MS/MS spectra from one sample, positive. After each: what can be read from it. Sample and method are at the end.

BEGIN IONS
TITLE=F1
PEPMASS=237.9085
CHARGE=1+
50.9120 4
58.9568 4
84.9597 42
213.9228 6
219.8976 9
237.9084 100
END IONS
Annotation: Reads as inorganic or metal-containing ion. Retention 734 s.

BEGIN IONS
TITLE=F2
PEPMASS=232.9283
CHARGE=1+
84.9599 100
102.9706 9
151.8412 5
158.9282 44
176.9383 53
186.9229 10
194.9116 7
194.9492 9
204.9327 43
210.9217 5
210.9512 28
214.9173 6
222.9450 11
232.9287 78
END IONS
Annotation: Reads as inorganic or metal-containing ion. Retention 722 s.

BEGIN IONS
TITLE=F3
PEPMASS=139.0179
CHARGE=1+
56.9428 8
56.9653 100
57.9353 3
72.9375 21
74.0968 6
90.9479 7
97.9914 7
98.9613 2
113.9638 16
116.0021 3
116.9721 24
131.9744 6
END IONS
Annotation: Reads as inorganic or metal-containing ion. Retention 723 s.

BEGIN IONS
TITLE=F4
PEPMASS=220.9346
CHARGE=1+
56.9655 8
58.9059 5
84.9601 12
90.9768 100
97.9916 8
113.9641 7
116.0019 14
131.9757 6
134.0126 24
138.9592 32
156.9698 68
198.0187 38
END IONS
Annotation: Reads as inorganic or metal-containing ion. Retention 725 s.

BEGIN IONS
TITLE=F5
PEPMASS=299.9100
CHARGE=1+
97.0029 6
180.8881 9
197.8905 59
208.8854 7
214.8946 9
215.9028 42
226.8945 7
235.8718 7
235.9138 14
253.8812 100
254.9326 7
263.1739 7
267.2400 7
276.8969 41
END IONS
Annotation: Reads as inorganic or metal-containing ion. Retention 728 s.

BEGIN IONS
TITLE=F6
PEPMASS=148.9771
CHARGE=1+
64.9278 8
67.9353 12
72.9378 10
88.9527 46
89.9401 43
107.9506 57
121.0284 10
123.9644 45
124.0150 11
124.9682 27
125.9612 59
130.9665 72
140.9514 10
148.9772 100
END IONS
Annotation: Reads as inorganic or metal-containing ion. Retention 722 s.

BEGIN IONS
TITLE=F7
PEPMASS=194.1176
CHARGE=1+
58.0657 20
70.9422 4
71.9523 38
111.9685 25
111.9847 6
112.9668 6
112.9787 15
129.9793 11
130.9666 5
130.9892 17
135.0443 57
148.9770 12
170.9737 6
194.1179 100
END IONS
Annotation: C11H16NO2+; most likely C11H16NO2 as [M]+. No structure assigned. Retention 732 s.

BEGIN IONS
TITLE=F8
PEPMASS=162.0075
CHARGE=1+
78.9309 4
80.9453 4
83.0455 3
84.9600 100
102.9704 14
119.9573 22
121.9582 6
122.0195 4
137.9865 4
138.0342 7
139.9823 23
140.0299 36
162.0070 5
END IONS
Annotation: Reads as inorganic or metal-containing ion. Retention 726 s.

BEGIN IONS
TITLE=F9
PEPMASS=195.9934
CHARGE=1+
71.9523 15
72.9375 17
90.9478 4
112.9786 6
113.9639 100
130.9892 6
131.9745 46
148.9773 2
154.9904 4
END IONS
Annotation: Reads as inorganic or metal-containing ion. Retention 722 s.

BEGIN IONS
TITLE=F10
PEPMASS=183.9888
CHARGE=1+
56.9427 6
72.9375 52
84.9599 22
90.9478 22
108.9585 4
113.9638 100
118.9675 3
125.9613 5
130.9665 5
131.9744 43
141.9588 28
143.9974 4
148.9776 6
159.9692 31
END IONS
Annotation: Reads as inorganic or metal-containing ion. Retention 748 s.

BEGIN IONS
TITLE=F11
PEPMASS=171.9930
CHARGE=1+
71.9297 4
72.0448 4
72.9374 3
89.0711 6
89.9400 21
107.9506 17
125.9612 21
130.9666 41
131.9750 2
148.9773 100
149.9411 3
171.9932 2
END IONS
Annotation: Reads as inorganic or metal-containing ion. Retention 748 s.

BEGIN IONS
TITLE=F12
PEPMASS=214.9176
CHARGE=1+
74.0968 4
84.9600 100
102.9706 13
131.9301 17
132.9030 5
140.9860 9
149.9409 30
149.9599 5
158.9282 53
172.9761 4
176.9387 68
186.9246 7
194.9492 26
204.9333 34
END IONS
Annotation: Reads as inorganic or metal-containing ion. Retention 724 s.

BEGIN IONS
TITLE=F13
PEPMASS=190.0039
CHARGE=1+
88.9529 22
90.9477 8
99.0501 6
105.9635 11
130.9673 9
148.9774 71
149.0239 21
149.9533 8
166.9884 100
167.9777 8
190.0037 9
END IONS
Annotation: Reads as inorganic or metal-containing ion. A better scan would help confirm this. Retention 728 s.

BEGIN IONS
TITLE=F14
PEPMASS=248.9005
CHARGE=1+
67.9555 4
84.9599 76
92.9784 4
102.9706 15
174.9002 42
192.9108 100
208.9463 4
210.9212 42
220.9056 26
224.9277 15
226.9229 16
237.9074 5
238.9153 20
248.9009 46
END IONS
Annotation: Reads as inorganic or metal-containing ion. Retention 749 s.

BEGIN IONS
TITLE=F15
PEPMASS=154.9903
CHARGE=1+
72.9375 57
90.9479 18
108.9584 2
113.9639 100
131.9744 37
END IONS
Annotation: Reads as inorganic or metal-containing ion. Retention 743 s.

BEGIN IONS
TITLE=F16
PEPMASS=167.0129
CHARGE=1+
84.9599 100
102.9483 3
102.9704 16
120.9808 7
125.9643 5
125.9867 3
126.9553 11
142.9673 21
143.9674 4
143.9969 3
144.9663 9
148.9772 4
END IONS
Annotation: Reads as inorganic or metal-containing ion. Retention 746 s.

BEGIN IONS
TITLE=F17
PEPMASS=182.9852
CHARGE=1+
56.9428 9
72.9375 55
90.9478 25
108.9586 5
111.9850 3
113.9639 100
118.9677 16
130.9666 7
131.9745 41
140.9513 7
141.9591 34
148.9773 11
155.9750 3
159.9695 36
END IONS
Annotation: Reads as inorganic or metal-containing ion. Retention 740 s.

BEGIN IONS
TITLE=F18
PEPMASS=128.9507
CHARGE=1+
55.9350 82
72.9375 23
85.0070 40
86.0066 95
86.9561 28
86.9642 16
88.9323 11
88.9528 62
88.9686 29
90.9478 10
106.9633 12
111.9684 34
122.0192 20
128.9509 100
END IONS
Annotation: Reads as inorganic or metal-containing ion. Retention 721 s.

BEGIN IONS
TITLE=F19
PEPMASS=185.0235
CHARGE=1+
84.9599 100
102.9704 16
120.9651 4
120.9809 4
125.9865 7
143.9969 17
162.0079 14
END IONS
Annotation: Probably not a sample metabolite as such: calcium adduct ion, CaC5H9N2O3+. Retention 734 s.

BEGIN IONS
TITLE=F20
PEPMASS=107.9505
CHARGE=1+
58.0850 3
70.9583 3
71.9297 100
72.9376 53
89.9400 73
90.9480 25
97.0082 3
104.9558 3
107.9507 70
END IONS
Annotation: Reads as inorganic or metal-containing ion. Retention 742 s.

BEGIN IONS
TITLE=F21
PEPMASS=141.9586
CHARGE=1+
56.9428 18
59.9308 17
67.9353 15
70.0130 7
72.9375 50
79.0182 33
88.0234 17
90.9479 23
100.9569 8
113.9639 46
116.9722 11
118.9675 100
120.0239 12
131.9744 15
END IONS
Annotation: Reads as inorganic or metal-containing ion. Retention 723 s.

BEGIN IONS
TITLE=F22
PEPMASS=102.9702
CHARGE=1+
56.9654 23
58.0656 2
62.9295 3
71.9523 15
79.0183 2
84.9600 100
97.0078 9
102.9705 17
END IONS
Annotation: Reads as inorganic or metal-containing ion. Retention 741 s.

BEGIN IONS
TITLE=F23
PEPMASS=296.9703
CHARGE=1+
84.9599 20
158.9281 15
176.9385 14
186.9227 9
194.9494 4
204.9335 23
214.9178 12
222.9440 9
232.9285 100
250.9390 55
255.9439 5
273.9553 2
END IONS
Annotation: Reads as inorganic or metal-containing ion. Retention 720 s.

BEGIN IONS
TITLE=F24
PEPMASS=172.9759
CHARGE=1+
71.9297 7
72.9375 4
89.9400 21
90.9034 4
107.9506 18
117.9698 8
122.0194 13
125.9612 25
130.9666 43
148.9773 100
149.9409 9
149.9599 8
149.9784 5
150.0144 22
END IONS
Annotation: Reads as inorganic or metal-containing ion. Retention 723 s.

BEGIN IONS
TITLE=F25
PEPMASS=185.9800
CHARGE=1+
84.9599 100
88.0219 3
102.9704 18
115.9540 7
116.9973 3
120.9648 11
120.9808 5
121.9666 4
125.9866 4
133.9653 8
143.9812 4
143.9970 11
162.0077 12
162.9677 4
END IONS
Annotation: Reads as inorganic or metal-containing ion. Retention 722 s.

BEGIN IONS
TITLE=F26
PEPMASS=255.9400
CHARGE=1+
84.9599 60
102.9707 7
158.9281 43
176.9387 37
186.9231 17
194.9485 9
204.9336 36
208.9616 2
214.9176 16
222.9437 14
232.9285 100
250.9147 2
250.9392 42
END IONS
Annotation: Reads as inorganic or metal-containing ion. Retention 720 s.

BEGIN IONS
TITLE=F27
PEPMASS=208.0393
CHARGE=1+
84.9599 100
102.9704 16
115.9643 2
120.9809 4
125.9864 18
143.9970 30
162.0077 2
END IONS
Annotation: Probably not a sample metabolite as such: calcium adduct ion, CaC7H10N3O2+. Retention 721 s.

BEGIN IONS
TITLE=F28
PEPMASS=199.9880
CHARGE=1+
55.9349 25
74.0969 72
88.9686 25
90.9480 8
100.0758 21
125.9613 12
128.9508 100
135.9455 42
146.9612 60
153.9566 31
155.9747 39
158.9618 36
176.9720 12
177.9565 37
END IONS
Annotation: Reads as inorganic or metal-containing ion. Retention 749 s.

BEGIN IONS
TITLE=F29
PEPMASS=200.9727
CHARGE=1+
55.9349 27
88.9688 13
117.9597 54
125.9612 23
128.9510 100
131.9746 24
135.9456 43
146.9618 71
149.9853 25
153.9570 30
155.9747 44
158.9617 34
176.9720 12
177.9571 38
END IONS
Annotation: Reads as inorganic or metal-containing ion. Retention 729 s.

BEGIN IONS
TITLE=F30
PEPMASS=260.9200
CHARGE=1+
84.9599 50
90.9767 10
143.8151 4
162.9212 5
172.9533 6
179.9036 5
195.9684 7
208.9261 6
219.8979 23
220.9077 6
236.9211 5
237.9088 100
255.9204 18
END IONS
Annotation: Reads as inorganic or metal-containing ion. Retention 721 s.

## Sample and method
Sample origin: Rattus norvegicus
Acquired on: Q Exactive
Preparation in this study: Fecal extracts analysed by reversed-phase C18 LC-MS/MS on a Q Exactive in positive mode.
Run details: treatment: prebiotic diet; setting: normal light-dark cycle; material: feces
Title: ONR Primary - Rat - fecal
Keywords: ONR, Stool, metabolomics, sleep, GNPS
